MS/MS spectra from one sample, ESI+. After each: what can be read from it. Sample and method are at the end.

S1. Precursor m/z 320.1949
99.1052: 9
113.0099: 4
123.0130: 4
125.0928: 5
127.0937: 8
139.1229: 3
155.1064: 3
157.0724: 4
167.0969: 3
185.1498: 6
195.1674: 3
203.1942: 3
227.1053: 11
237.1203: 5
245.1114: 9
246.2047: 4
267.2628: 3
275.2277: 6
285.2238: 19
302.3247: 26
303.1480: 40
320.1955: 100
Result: Fragments with one fitting formula: 139.1229 C8H15N2+. RT = 315 s

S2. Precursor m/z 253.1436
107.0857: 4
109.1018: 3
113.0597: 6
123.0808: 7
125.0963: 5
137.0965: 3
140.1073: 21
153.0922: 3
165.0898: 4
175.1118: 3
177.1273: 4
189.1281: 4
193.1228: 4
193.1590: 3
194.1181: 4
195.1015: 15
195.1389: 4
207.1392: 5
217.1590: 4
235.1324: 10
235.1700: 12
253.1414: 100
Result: Losses from the precursor: H2O to 235.1324, CH2O2 to 207.1392, C2H4O2 to 193.1228, CH2O2 + H2O to 189.1281. Fragments with one fitting formula: 137.0965 C9H13O+, 125.0963 C8H13O+, 123.0808 C8H11O+, 113.0597 C6H9O2+, 109.1018 C8H13+, 107.0857 C8H11+. RT = 317 s

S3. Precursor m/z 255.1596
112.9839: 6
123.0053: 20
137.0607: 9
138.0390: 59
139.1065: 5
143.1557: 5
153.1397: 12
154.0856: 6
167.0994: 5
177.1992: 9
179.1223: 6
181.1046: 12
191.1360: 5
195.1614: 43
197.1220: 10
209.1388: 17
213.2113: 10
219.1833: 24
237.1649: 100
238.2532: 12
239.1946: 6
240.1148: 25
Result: Tentative composition C14H23O4+. This scan alone may not settle the call. Some main peaks are unassigned, so the spectrum may be mixed. RT = 320 s

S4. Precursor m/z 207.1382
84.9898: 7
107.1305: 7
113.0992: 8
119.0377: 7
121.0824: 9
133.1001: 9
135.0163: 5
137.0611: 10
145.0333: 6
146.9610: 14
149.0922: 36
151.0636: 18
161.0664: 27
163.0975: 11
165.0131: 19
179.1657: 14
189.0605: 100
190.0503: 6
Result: Composition C13H19O2+; not identified further. This scan alone may not settle the call. Some main peaks are unassigned, so the spectrum may be mixed. RT = 326 s

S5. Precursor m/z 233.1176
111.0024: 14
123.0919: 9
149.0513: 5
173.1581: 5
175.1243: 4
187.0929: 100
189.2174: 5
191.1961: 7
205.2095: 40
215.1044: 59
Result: Composition C14H17O3+; not identified further. This scan alone may not settle the call. Some main peaks are unassigned, so the spectrum may be mixed. RT = 328 s

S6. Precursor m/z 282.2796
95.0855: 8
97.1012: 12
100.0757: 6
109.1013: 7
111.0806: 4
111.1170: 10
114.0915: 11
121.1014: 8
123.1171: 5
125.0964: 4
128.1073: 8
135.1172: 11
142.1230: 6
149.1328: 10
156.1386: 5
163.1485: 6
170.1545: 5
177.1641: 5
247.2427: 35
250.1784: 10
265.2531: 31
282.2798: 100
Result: A weak lead: FA 18:1 amide, C18H35NO, [M+H]+. Confidence 0.61. RT = 333 s.
Fragment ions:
282.2798 C18H36NO+ precursor
265.2531 C18H33O+
247.2427 C18H31+
170.1545 C10H20NO+
156.1386 C9H18NO+
149.1328 C11H17+
142.1230 C8H16NO+
135.1172 C10H15+
128.1073 C7H14NO+
125.0964 C8H13O+
123.1171 C9H15+
121.1014 C9H13+
114.0915 C6H12NO+
111.1170 C8H15+
111.0806 C7H11O+
109.1013 C8H13+
100.0757 C5H10NO+
97.1012 C7H13+
95.0855 C7H11+

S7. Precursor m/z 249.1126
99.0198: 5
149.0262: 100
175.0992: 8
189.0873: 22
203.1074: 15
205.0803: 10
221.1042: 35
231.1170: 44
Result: Composition C14H17O4+; not identified further. This scan alone may not settle the call. Some main peaks are unassigned, so the spectrum may be mixed. RT = 337 s

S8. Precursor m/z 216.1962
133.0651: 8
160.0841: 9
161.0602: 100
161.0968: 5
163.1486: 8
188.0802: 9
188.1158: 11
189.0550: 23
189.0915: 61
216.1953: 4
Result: Composition C12H26NO2+; not identified further. Some main peaks are unassigned, so the spectrum may be mixed. RT = 337 s

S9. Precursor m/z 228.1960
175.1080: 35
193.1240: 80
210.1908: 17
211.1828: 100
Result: Tentative composition C13H26NO2+. Some main peaks are unassigned, so the spectrum may be mixed. RT = 340 s

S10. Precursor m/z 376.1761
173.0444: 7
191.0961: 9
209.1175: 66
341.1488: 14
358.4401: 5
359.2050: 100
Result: Tentative composition C20H26NO6+. This scan alone may not settle the call. Some main peaks are unassigned, so the spectrum may be mixed. RT = 350 s

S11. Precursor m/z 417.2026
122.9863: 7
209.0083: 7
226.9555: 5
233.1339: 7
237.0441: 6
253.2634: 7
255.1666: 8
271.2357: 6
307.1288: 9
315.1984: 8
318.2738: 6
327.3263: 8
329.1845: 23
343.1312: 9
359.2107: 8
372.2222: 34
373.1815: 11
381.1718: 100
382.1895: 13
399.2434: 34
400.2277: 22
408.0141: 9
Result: Tentative composition C22H29N2O6+. This ion alone may not settle the call. Some main peaks are unassigned, so the spectrum may be mixed. RT = 351 s

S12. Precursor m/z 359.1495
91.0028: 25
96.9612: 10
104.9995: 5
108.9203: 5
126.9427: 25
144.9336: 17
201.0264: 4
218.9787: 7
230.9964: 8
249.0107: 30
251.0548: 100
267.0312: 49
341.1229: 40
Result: Tentative composition C20H23O6+. Some main peaks are unassigned, so the spectrum may be mixed. RT = 353 s

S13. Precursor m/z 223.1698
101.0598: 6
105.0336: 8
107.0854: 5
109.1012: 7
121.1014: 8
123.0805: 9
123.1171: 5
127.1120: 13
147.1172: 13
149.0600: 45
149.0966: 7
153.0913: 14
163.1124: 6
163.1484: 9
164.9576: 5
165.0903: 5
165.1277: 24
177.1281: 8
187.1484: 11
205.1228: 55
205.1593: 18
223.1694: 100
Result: Ion C14H23O2+, likely [M+H]+ of C14H22O2; structure open. Confidence 0.96. RT = 356 s.
Fragment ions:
223.1694 C14H23O2+ precursor
205.1593 C14H21O+
187.1484 C14H19+
177.1281 C12H17O+
165.1277 C11H17O+
163.1484 C12H19+
163.1124 C11H15O+
153.0913 C9H13O2+
149.0966 C10H13O+
147.1172 C11H15+
127.1120 C8H15O+
123.1171 C9H15+
123.0805 C8H11O+
121.1014 C9H13+
109.1012 C8H13+
107.0854 C8H11+
105.0336 C7H5O+
101.0598 C5H9O2+

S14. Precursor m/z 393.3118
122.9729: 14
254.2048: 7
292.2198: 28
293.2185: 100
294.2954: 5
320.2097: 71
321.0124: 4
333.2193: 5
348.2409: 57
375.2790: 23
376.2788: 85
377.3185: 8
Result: Tentative composition C23H41N2O3+. This scan alone may not settle the call. Some main peaks are unassigned, so the spectrum may be mixed. RT = 362 s

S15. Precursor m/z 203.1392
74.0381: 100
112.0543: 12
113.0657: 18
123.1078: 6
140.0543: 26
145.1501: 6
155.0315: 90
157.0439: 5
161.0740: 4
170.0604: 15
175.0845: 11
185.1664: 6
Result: Tentative composition C9H19N2O3+. This scan alone may not settle the call. Some main peaks are unassigned, so the spectrum may be mixed. RT = 363 s

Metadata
Source: Homo sapiens
MS platform: LTQ Orbitrap Velos
Method: lipidomics, positive mode
Time: 0 hours
Treatment: icMERS-CoV infection
Material: Calu-3 2B4 cells
Project: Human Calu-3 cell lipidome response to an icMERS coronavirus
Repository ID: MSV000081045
